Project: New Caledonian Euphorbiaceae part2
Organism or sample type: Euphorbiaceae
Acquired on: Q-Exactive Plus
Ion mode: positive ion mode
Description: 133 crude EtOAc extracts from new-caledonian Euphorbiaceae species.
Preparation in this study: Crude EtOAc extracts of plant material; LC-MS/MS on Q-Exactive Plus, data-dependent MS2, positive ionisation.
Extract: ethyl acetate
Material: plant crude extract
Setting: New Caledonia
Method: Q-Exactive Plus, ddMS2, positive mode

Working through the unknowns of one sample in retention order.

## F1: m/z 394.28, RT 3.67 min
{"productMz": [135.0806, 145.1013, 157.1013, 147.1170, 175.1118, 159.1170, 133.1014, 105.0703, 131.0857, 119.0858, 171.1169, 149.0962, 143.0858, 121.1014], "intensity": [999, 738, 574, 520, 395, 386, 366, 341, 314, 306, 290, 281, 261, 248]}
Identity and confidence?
Fragments with one fitting formula: 171.1169 C13H15+, 157.1013 C12H13+, 149.0962 C10H13O+, 143.0858 C11H11+, 135.0806 C9H11O+, 119.0858 C9H11+, 105.0703 C8H9+. No confident formula. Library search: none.

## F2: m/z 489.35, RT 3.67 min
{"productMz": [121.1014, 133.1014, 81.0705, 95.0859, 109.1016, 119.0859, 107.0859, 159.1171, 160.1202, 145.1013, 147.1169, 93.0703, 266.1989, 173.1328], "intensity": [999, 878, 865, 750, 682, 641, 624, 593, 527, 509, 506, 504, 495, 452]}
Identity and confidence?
Fragments with one fitting formula: 119.0859 C9H11+, 109.1016 C8H13+, 107.0859 C8H11+, 95.0859 C7H11+, 93.0703 C7H9+, 81.0705 C6H9+. No confident formula. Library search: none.

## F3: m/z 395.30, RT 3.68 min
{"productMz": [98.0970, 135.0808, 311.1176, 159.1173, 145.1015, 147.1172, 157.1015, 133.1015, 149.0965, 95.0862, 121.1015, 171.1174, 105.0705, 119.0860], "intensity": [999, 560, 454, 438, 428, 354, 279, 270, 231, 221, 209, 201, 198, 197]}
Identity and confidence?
Fragments with one fitting formula: 171.1174 C13H15+, 157.1015 C12H13+, 149.0965 C10H13O+, 135.0808 C9H11O+, 119.0860 C9H11+, 105.0705 C8H9+, 98.0970 C6H12N+, 95.0862 C7H11+. No confident formula. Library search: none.

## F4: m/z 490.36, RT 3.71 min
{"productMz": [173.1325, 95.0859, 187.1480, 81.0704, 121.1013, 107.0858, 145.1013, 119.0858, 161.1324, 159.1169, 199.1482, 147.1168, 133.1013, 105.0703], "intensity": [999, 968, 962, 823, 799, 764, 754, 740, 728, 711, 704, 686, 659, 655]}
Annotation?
Ion formula probably C30H49O5+. What was isolated is the M+1 isotope of that ion. (p = 0.68)

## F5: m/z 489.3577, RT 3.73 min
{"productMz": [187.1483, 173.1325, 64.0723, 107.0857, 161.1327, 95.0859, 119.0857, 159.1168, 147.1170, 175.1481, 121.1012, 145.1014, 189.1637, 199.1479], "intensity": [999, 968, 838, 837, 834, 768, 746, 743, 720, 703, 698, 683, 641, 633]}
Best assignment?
Fragments with one fitting formula: 119.0857 C9H11+, 107.0857 C8H11+, 95.0859 C7H11+. No confident formula. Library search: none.

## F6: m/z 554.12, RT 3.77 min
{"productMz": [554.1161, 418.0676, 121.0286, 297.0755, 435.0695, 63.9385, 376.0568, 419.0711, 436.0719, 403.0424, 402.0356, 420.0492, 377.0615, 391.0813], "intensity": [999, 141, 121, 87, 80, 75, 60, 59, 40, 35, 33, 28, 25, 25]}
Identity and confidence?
No confident formula. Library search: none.

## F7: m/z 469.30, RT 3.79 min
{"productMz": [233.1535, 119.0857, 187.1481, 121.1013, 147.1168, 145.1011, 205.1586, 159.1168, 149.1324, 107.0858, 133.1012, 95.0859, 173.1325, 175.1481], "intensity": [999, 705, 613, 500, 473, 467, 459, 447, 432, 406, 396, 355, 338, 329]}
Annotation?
Fragments with one fitting formula: 119.0857 C9H11+, 107.0858 C8H11+, 95.0859 C7H11+. No confident formula. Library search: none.

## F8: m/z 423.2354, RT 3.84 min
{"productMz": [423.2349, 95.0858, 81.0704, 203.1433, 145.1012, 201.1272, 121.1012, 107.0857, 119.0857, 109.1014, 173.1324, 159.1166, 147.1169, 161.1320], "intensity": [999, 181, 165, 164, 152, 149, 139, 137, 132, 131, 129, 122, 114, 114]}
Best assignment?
Fragments with one fitting formula: 119.0857 C9H11+, 109.1014 C8H13+, 107.0857 C8H11+, 95.0858 C7H11+, 81.0704 C6H9+. No confident formula. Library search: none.

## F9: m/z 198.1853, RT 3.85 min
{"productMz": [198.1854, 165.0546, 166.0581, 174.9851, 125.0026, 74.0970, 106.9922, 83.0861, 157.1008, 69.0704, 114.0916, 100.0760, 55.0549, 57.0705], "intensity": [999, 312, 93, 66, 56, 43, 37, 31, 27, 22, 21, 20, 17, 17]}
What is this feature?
Fragments with one fitting formula: 114.0916 C6H12NO+, 100.0760 C5H10NO+, 83.0861 C6H11+, 74.0970 C4H12N+, 69.0704 C5H9+, 57.0705 C4H9+, 55.0549 C4H7+. No confident formula. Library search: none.

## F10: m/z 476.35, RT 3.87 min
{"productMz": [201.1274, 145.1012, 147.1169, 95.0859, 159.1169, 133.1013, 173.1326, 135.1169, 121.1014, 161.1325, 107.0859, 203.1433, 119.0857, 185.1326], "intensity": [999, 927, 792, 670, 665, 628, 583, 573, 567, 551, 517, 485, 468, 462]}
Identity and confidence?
Fragments with one fitting formula: 119.0857 C9H11+, 107.0859 C8H11+, 95.0859 C7H11+. No confident formula. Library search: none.

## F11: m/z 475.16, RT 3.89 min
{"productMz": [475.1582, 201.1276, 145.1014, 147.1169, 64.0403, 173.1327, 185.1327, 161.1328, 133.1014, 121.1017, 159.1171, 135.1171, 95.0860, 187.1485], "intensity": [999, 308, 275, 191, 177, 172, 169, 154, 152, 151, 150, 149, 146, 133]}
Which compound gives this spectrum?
Fragments with one fitting formula: 95.0860 C7H11+. No confident formula. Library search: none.

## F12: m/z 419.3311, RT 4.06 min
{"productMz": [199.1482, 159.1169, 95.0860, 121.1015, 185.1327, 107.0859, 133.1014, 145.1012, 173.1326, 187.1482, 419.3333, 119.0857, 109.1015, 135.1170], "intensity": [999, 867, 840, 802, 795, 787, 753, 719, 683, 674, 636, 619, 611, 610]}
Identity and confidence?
Fragments with one fitting formula: 119.0857 C9H11+, 109.1015 C8H13+, 107.0859 C8H11+, 95.0860 C7H11+. No confident formula. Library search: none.

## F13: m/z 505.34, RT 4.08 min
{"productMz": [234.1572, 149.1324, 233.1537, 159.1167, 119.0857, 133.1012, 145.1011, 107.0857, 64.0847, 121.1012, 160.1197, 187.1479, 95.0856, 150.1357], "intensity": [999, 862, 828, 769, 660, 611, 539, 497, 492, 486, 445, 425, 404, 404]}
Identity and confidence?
Fragments with one fitting formula: 119.0857 C9H11+, 107.0857 C8H11+, 95.0856 C7H11+. No confident formula. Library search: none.

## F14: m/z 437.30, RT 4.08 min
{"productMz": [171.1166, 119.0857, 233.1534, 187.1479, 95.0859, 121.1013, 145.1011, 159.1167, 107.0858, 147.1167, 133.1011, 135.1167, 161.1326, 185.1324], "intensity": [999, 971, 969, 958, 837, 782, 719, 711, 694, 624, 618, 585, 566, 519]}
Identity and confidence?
Fragments with one fitting formula: 171.1166 C13H15+, 119.0857 C9H11+, 107.0858 C8H11+, 95.0859 C7H11+. No confident formula. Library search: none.

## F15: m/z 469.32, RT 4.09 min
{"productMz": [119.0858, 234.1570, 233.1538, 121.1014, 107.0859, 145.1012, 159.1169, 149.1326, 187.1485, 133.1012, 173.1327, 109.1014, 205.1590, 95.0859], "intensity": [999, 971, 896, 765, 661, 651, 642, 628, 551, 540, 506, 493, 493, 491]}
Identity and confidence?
Fragments with one fitting formula: 119.0858 C9H11+, 109.1014 C8H13+, 107.0859 C8H11+, 95.0859 C7H11+. No confident formula. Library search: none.

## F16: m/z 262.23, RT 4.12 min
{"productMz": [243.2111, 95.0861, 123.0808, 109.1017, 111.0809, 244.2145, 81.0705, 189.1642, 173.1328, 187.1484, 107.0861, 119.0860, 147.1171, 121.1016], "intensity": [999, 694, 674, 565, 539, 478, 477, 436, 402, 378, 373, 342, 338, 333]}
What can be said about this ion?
Fragments with one fitting formula: 119.0860 C9H11+, 109.1017 C8H13+, 107.0861 C8H11+, 95.0861 C7H11+, 81.0705 C6H9+. No confident formula. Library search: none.

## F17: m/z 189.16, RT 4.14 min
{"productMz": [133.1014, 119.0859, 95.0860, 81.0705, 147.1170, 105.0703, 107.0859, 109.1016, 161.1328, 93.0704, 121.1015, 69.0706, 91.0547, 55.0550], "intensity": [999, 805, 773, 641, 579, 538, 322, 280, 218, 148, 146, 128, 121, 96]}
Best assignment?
The ion at 95.0860 would be the monomer if this is a proton-bound dimer. Fragments with one fitting formula: 109.1016 C8H13+, 95.0860 C7H11+, 81.0705 C6H9+, 69.0706 C5H9+, 55.0550 C4H7+. No confident formula. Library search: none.

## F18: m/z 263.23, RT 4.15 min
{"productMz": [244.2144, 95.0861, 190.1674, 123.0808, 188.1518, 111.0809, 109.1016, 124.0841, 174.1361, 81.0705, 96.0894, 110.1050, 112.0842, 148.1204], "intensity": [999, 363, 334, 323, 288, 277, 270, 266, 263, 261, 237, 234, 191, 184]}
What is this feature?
No confident formula. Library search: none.

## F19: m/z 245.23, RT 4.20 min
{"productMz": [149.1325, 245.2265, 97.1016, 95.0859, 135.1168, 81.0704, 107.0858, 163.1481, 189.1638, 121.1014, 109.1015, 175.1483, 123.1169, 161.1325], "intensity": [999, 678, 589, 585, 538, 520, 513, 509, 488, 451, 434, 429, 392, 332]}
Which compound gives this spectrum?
No confident formula. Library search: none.

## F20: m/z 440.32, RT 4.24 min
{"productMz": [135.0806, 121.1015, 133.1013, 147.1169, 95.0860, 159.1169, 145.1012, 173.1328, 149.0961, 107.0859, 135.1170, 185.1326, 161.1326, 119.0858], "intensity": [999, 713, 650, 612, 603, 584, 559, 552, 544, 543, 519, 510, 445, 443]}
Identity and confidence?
Fragments with one fitting formula: 149.0961 C10H13O+, 135.0806 C9H11O+, 119.0858 C9H11+, 107.0859 C8H11+, 95.0860 C7H11+. No confident formula. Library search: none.

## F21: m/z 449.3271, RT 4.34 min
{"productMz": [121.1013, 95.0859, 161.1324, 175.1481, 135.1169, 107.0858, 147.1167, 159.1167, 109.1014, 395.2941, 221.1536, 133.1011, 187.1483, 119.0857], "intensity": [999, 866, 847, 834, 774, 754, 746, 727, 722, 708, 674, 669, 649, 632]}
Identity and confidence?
Fragments with one fitting formula: 119.0857 C9H11+, 109.1014 C8H13+, 107.0858 C8H11+, 95.0859 C7H11+. No confident formula. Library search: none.

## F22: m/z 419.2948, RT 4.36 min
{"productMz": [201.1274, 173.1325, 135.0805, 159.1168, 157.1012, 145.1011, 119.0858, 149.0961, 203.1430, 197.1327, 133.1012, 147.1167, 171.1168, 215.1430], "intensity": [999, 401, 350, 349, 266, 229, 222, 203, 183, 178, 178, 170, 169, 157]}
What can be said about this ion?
Fragments with one fitting formula: 171.1168 C13H15+, 157.1012 C12H13+, 149.0961 C10H13O+, 135.0805 C9H11O+, 119.0858 C9H11+. No confident formula. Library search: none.

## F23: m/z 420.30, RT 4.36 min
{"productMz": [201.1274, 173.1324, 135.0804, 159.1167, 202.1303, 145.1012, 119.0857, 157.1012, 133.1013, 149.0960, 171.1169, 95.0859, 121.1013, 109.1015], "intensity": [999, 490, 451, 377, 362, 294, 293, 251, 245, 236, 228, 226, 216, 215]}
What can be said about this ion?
Fragments with one fitting formula: 171.1169 C13H15+, 157.1012 C12H13+, 119.0857 C9H11+, 109.1015 C8H13+, 95.0859 C7H11+. No confident formula. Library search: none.

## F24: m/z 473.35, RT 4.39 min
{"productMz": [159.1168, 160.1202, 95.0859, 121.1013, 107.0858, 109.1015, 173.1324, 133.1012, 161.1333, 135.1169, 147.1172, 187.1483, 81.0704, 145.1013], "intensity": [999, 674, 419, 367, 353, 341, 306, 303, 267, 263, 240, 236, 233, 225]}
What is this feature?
Fragments with one fitting formula: 109.1015 C8H13+, 107.0858 C8H11+, 95.0859 C7H11+, 81.0704 C6H9+. No confident formula. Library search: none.

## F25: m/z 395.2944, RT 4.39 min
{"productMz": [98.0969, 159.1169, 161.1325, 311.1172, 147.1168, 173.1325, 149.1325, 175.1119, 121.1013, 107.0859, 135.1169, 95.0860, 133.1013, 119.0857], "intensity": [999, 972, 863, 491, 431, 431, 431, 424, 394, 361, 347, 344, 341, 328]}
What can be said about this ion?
Fragments with one fitting formula: 119.0857 C9H11+, 107.0859 C8H11+, 98.0969 C6H12N+, 95.0860 C7H11+. No confident formula. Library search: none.

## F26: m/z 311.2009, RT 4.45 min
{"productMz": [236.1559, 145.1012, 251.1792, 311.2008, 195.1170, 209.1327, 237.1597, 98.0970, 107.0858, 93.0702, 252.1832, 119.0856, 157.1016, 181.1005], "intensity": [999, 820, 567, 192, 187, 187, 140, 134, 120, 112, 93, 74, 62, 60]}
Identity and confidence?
Fragments with one fitting formula: 157.1016 C12H13+, 119.0856 C9H11+, 107.0858 C8H11+, 98.0970 C6H12N+, 93.0702 C7H9+. No confident formula. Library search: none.

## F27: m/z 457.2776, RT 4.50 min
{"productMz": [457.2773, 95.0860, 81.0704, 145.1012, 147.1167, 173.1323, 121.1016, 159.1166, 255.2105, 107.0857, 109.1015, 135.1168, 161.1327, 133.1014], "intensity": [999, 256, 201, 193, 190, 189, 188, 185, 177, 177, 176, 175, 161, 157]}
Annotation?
Fragments with one fitting formula: 109.1015 C8H13+, 107.0857 C8H11+, 95.0860 C7H11+, 81.0704 C6H9+. No confident formula. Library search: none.

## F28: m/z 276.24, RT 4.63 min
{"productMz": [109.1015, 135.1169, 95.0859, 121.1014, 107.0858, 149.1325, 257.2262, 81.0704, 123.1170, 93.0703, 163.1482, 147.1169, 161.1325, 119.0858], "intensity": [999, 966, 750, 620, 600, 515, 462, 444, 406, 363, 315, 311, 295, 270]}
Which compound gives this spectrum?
Ion formula probably C19H31O+. What was isolated is the M+1 isotope of that ion. (p = 0.58)

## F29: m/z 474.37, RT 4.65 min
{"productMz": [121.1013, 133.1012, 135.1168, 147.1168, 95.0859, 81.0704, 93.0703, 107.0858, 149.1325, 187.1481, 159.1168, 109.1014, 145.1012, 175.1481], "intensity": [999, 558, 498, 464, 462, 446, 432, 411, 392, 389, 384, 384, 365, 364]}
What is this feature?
Fragments with one fitting formula: 109.1014 C8H13+, 107.0858 C8H11+, 95.0859 C7H11+, 93.0703 C7H9+, 81.0704 C6H9+. No confident formula. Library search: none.
